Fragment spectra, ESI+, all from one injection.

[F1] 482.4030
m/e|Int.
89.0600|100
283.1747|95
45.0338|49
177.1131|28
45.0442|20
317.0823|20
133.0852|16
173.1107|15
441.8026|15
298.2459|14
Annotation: Ion C25H56NO7+, likely [M+NH4]+ of C25H52O7; structure open. Likely class: Organooxygen compounds. Confidence 0.81. It comes off at 56.5 min.
Assigned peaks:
- 45.0338 C2H5O+
- 283.1747 C12H27O7+
Possible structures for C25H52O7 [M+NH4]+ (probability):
- CCCCCCCCCCCCCOCCOCCOCCOCCOCCOCCO, p=12%
- CCCCCCCCCCCC(C)OCCOCCOCCOCCOCCOCCO (in silico), p=7%
- something else, p=81%

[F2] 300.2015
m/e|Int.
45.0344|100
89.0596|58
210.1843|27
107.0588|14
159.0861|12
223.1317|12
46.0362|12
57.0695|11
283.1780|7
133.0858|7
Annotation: Likely Hexaethylene glycol, OCCOCCOCCOCCOCCOCCO (C12H26O7, [M+NH4]+). Confidence 0.82. It comes off at 57.8 min.
Assigned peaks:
- 45.0344 C2H5O+
- 57.0695 C4H9+
- 89.0596 C4H9O2+ (piece *CCOCCO)
- 133.0858 C6H13O3+ (piece *CCOCCOCCO)
Possible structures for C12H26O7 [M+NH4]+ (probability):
- Hexaethylene glycol, OCCOCCOCCOCCOCCOCCO, p=82%
- something else, p=18%

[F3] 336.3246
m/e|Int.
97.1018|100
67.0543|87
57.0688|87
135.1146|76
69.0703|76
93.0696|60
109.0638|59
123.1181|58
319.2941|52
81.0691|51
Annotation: Tentative composition C22H42NO+. Confidence 0.80. It comes off at 56.9 min.
Assigned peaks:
- 57.0688 C4H9+
- 67.0543 C5H7+
- 69.0703 C5H9+
- 81.0691 C6H9+
- 93.0696 C7H9+
- 97.1018 C7H13+
- 109.0638 C7H9O+
- 123.1181 C9H15+

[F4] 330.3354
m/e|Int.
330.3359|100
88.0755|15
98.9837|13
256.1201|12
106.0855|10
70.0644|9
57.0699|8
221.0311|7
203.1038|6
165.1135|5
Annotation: Tentative composition C20H44NO2+. It comes off at 56.5 min.

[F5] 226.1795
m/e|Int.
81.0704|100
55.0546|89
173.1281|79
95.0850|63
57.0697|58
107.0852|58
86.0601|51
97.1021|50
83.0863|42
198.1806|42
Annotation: Tentative composition C13H24NO2+. Confidence 0.65. It comes off at 57.3 min.
Assigned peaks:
- 55.0546 C4H7+
- 57.0697 C4H9+
- 81.0704 C6H9+
- 83.0863 C6H11+
- 86.0601 C4H8NO+
- 95.0850 C7H11+
- 97.1021 C7H13+
- 107.0852 C8H11+

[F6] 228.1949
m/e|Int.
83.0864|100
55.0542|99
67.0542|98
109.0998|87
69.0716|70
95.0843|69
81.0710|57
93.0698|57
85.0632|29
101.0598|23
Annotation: Ion C13H26NO2+, likely [M+H]+ of C13H25NO2; structure open. Likely class: Fatty Acyls. Confidence 0.79. It comes off at 57.1 min.
Assigned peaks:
- 55.0542 C4H7+
- 67.0542 C5H7+
- 81.0710 C6H9+
- 83.0864 C6H11+
- 93.0698 C7H9+
- 95.0843 C7H11+
- 101.0598 C5H9O2+
- 109.0998 C8H13+

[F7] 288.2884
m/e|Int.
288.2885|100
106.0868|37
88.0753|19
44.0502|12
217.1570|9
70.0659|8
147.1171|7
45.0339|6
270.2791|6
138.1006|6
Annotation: Ion C17H38NO2+, likely [M+H]+ of C17H37NO2; structure open. Confidence 0.76. It comes off at 57.1 min.
Assigned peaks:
- 44.0502 C2H6N+
- 45.0339 C2H5O+
- 70.0659 C4H8N+
- 88.0753 C4H10NO+
- 106.0868 C4H12NO2+
- 270.2791 C17H36NO+ (loss of H2O)
- 288.2885 precursor

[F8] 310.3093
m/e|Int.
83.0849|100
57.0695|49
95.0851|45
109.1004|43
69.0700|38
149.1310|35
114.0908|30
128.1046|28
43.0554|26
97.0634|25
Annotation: Tentatively the lipid FA 20:1 amide (C20H39NO, [M+H]+). Confidence 0.58. It comes off at 57.1 min.
Assigned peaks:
- 43.0554 C3H7+
- 57.0695 C4H9+
- 69.0700 C5H9+
- 83.0849 C6H11+
- 95.0851 C7H11+
- 97.0634 C6H9O+
- 109.1004 C8H13+
- 114.0908 C6H12NO+
- 149.1310 C11H17+

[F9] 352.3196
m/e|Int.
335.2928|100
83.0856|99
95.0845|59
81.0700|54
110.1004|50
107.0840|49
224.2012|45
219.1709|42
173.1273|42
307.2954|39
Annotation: Tentative composition C22H42NO2+. Confidence 0.79. It comes off at 57.3 min.
Assigned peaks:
- 81.0700 C6H9+
- 83.0856 C6H11+
- 95.0845 C7H11+
- 107.0840 C8H11+
- 224.2012 C14H26NO+
- 335.2928 C22H39O2+ (loss of NH3)

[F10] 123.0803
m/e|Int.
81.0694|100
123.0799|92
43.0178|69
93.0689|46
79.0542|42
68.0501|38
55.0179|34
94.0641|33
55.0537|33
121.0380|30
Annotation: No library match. Formula: undetermined. Mass differences fit CH2O to 93.0689, C2H2O to 81.0694, C5H8 to 55.0179. Low-mass fragments fit 79.0542 C6H7+, 68.0501 C4H6N+, 55.0537 C4H7+, 55.0179 C3H3O+, 43.0178 C2H3O+. It comes off at 57.7 min.

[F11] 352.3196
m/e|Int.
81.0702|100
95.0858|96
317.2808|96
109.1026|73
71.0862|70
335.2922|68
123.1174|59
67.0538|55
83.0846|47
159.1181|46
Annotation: Tentative composition C22H42NO2+. Confidence 0.89. It comes off at 57.9 min.
Assigned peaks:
- 67.0538 C5H7+
- 71.0862 C5H11+
- 81.0702 C6H9+
- 83.0846 C6H11+
- 95.0858 C7H11+
- 109.1026 C8H13+
- 123.1174 C9H15+
- 159.1181 C12H15+
- 317.2808 C22H37O+ (loss of H2O + NH3)
- 335.2922 C22H39O2+ (loss of NH3)

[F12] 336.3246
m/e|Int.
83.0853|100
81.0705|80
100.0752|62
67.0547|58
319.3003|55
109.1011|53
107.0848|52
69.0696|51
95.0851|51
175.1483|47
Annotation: Tentative composition C22H42NO+. Confidence 0.80. It comes off at 57.5 min.
Assigned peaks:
- 67.0547 C5H7+
- 69.0696 C5H9+
- 81.0705 C6H9+
- 83.0853 C6H11+
- 95.0851 C7H11+
- 100.0752 C5H10NO+
- 107.0848 C8H11+
- 109.1011 C8H13+
- 175.1483 C13H19+
- 319.3003 C22H39O+ (loss of NH3)

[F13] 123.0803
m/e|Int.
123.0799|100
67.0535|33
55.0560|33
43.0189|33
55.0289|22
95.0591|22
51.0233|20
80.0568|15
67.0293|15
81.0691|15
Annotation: Tentative composition C8H11O+. It comes off at 57.0 min.

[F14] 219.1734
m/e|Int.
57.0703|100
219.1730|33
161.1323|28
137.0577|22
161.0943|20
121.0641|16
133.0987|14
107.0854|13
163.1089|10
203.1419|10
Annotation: Tentative composition C15H23O+. Confidence 0.75. It comes off at 57.6 min.
Assigned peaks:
- 57.0703 C4H9+
- 107.0854 C8H11+
- 121.0641 C8H9O+ (loss of C7H14)
- 161.1323 C12H17+ (loss of C3H6O)
- 203.1419 C14H19O+ (loss of CH4)
- 219.1730 precursor

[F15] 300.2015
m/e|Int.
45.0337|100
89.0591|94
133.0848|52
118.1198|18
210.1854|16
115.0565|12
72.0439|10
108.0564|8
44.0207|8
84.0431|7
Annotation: Likely Hexaethylene glycol, OCCOCCOCCOCCOCCOCCO (C12H26O7, [M+NH4]+). Confidence 0.87. It comes off at 57.5 min.
Assigned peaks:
- 45.0337 C2H5O+
- 89.0591 C4H9O2+ (piece *CCOCCO)
- 133.0848 C6H13O3+ (piece *CCOCCOCCO)
Possible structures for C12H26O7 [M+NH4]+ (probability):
- Hexaethylene glycol, OCCOCCOCCOCCOCCOCCO, p=87%
- something else, p=13%

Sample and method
Organism or sample type: Homo sapiens
Mass spectrometer: 6545 Q-TOF LC/MS
Project: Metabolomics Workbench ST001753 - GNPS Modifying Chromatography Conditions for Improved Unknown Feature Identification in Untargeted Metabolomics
